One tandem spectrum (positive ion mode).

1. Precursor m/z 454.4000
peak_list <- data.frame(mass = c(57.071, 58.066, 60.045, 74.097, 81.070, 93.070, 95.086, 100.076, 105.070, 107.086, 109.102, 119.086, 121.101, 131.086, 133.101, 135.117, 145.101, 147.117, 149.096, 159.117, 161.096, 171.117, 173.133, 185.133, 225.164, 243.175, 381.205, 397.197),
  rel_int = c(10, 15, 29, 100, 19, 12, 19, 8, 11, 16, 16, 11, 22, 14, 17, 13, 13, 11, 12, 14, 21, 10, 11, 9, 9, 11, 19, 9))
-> Fragments with one fitting formula: 149.096 C10H13O+, 119.086 C9H11+, 109.102 C8H13+, 107.086 C8H11+, 105.070 C8H9+, 93.070 C7H9+, 81.070 C6H9+. No confident formula. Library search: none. tR 6.3 min.

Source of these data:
Source given for the study: environmental samples
MS platform: Q Exactive HF
Preparation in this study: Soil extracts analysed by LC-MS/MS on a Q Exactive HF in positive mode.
Setting: forest
Method: positive mode LC-MS/MS, Q Exactive HF
Material: forest soil
Dataset: Tuebingen Forest Soil Meta-Metabolome
Keywords: Soil, Meta-Metabolome
